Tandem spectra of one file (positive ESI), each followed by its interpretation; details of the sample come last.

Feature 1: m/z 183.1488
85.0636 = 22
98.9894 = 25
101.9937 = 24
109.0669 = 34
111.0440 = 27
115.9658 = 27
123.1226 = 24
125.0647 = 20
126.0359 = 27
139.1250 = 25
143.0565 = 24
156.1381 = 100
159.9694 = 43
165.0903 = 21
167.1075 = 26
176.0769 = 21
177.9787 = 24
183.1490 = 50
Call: The ion is C10H19N2O+. A better scan would help confirm this. Some main peaks are unassigned, so the spectrum may be mixed. Elutes at 192 s.

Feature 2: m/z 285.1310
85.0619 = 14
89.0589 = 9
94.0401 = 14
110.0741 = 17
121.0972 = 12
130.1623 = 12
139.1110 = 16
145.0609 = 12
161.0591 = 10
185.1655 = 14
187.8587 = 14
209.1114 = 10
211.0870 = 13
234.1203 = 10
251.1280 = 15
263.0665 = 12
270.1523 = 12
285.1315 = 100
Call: The ion is C12H22NaO6+. Another ion of the same compound would help confirm this. Elutes at 182 s.

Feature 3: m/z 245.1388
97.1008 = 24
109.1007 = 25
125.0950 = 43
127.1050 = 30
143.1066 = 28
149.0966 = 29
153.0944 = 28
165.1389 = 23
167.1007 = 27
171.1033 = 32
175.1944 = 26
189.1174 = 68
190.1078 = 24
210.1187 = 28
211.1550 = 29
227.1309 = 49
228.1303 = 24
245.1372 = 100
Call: Best ion formula, uncertain: C12H21O5+. Some main peaks are unassigned, so the spectrum may be mixed. Elutes at 181 s.

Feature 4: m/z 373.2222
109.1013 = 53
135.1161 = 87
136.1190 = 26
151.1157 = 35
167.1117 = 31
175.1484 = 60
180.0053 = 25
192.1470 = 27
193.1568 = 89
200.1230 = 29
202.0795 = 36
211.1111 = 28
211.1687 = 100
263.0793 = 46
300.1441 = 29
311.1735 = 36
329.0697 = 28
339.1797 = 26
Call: The ion is C19H33O7+. Some main peaks are unassigned, so the spectrum may be mixed. Elutes at 192 s.

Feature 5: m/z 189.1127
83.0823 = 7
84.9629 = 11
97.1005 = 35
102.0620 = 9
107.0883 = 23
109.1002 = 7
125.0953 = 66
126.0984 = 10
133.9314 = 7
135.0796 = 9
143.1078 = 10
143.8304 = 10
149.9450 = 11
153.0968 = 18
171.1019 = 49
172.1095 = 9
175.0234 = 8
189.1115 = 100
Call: Likely formula C9H16O4 ([M+H]+, ion C9H17O4+). A better scan would help confirm this. Estimated probability 0.91. Elutes at 191 s.
Possible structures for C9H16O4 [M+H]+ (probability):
- Azelaic acid, O=C(O)CCCCCCCC(=O)O 36%
- other 64%
Fragment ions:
- 189.1115: precursor
- 171.1019: C9H15O3+ (H2O lost)
- 135.0796: C9H11O+ (3 H2O lost)
- 125.0953: C8H13O+ (CH2O2 + H2O lost)
- 109.1002: C8H13+ (CH4O4 lost)
- 97.1005: C7H13+ (C2H4O4 lost)

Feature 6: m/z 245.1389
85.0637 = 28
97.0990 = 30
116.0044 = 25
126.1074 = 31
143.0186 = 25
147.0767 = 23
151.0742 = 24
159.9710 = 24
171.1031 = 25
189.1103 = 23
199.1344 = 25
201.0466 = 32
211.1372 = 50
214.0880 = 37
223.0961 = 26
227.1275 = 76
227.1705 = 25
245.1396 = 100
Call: The ion is C12H21O5+. A better scan would help confirm this. Some main peaks are unassigned, so the spectrum may be mixed. Elutes at 184 s.

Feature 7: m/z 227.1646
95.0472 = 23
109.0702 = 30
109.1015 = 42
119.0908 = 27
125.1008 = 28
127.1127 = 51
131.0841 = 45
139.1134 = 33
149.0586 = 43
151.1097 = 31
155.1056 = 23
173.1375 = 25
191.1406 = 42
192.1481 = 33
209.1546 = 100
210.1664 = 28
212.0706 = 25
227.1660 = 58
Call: Mass differences fit H2O to 209.1546. By mass alone: 109.1015 C8H13+. Elutes at 181 s.

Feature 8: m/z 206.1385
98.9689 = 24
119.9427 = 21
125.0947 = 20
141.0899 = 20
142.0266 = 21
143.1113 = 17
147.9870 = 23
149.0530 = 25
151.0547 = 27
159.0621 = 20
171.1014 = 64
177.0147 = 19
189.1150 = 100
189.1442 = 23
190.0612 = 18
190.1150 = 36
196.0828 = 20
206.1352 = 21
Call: Best ion formula, uncertain: C9H20NO4+. Some main peaks are unassigned, so the spectrum may be mixed. Elutes at 189 s.

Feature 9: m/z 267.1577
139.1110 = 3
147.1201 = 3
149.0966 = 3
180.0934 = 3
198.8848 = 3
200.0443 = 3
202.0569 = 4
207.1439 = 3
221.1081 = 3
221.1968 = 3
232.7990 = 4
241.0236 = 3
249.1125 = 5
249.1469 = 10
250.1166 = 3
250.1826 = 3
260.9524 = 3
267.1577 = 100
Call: Best ion formula, uncertain: C13H24NaO4+. Another ion of the same compound would help confirm this. Elutes at 181 s.

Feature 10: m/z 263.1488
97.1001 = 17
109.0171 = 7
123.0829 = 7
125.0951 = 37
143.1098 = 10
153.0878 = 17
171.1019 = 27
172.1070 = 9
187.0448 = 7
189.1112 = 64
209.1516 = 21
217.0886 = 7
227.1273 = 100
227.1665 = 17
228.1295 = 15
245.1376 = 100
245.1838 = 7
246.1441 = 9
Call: The ion is C12H23O6+. A better scan would help confirm this. Estimated probability 0.95. Elutes at 186 s.
Fragment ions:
- 245.1376: C12H21O5+ (H2O lost)
- 227.1273: C12H19O4+ (2 H2O lost)
- 189.1112: C9H17O4+ (C3H6O2 lost)
- 171.1019: C9H15O3+ (C3H8O3 lost)
- 125.0951: C8H13O+ (C4H10O5 lost)

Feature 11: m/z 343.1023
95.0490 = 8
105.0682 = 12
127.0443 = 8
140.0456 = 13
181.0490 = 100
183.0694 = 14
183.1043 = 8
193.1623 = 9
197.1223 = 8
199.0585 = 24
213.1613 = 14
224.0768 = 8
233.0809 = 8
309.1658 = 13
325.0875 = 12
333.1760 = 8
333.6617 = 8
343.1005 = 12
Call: Best ion formula, uncertain: C15H19O9+. Elutes at 178 s.

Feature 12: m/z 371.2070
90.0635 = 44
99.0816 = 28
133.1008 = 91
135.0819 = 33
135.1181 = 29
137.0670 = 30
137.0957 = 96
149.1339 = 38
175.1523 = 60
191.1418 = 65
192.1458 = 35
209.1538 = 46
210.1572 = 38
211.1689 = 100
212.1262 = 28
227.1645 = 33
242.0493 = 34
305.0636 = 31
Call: Best ion formula, uncertain: C19H31O7+. Elutes at 188 s.

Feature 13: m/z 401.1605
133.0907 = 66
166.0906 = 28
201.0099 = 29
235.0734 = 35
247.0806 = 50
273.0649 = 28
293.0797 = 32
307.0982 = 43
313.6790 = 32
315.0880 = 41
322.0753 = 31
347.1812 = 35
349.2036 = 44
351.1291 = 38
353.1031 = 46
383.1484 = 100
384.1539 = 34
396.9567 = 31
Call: Likely formula C22H24O7 ([M+H]+, ion C22H25O7+). Some main peaks are unassigned, so the spectrum may be mixed. Elutes at 190 s.

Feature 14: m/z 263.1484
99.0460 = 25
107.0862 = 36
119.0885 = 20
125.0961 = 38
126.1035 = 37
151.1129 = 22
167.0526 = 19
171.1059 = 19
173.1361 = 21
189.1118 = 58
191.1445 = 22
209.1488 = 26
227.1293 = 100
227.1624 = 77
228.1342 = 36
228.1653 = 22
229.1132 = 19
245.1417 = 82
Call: The ion is C12H23O6+. A better scan would help confirm this. Some main peaks are unassigned, so the spectrum may be mixed. Elutes at 180 s.

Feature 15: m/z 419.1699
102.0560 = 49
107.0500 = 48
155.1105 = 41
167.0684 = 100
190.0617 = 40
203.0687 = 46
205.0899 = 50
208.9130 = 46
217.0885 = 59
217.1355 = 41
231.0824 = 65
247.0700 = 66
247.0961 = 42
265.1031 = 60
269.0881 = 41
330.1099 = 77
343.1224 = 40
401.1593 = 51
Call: Best ion formula, uncertain: C22H27O8+. A better scan would help confirm this. Some main peaks are unassigned, so the spectrum may be mixed. Elutes at 187 s.

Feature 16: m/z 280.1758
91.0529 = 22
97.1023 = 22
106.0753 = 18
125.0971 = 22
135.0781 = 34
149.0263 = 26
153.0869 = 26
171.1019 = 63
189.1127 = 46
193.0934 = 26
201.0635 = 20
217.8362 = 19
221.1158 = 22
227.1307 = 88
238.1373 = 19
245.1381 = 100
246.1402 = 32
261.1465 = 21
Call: Tentatively the lipid MG 9:1;O2 (C12H22O6, [M+NH4]+). Elutes at 181 s.

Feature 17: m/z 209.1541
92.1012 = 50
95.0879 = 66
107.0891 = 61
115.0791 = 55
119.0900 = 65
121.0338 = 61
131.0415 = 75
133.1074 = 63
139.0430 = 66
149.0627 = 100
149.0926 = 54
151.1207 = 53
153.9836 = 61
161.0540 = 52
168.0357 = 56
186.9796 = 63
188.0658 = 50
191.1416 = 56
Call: Unassigned. Elutes at 184 s.

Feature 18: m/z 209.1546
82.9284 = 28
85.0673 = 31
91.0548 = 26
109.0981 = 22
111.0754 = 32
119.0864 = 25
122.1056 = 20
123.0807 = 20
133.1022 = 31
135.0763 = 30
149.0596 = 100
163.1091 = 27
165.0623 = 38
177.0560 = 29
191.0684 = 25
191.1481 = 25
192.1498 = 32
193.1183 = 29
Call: Best ion formula, uncertain: C13H21O2+. A better scan would help confirm this. Some main peaks are unassigned, so the spectrum may be mixed. Elutes at 183 s.

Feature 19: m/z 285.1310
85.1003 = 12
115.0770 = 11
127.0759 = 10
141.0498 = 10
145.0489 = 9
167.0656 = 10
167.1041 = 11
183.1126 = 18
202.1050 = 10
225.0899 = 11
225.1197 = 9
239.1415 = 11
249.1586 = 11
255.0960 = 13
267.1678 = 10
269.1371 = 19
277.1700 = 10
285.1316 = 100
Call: Best ion formula, uncertain: C12H22NaO6+. Another ion of the same compound would help confirm this. Elutes at 181 s.

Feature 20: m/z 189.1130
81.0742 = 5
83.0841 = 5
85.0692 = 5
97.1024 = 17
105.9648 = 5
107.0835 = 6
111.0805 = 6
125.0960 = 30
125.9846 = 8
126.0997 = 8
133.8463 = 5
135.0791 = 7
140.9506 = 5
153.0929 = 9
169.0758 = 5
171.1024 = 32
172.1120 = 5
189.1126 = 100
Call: The ion is C9H17O4+. Elutes at 189 s.

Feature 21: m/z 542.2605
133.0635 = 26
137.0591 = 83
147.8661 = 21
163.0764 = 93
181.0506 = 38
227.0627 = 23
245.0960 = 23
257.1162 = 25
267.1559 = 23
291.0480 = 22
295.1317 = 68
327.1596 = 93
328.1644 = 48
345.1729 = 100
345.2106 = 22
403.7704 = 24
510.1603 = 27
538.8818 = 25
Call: The ion is C26H40NO11+. Elutes at 184 s.

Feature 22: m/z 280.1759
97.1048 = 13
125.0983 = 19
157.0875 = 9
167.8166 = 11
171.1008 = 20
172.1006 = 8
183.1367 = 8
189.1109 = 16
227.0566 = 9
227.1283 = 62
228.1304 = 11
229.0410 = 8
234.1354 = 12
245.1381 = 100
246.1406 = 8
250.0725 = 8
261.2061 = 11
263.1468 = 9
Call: Tentatively the lipid MG 9:1;O2 (C12H22O6, [M+NH4]+). A better scan would help confirm this. Estimated probability 0.53. Elutes at 180 s.
Fragment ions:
- 245.1381: C12H21O5+ (H2O + NH3 lost)
- 227.1283: C12H19O4+ (2 H2O + NH3 lost)
- 171.1008: C9H15O3+ (C3H11NO3 lost)

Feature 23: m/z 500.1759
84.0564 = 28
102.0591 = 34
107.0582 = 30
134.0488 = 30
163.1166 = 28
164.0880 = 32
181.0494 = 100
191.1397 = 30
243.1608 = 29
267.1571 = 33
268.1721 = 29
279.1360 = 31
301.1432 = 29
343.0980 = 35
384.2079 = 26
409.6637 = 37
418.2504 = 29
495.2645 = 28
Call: The ion is C22H30NO12+. A better scan would help confirm this. Elutes at 180 s.

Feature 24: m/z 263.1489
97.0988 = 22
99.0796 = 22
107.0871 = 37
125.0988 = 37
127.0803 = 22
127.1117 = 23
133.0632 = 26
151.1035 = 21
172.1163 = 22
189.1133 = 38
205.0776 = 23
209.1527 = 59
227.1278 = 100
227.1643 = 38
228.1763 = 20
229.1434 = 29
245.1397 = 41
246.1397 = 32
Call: Likely formula C12H22O6 ([M+H]+, ion C12H23O6+). Some main peaks are unassigned, so the spectrum may be mixed. Elutes at 184 s.

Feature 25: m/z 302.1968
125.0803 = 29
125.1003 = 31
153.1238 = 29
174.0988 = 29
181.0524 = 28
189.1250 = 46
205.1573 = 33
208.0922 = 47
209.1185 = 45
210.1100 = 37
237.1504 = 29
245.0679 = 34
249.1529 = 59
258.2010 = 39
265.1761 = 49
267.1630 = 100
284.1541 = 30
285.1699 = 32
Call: Best ion formula, uncertain: C15H28NO5+. Some main peaks are unassigned, so the spectrum may be mixed. Elutes at 193 s.

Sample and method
Species: Homo sapiens
Mass spectrometer: maXis
Extract: ethanol-water (1:1)
Material: skin swab
Clinical group: psoriasis
Method: C18 reverse phase, ESI positive, maXis
Title: Metabolites of psoriasis vs healthy skin Pilot study
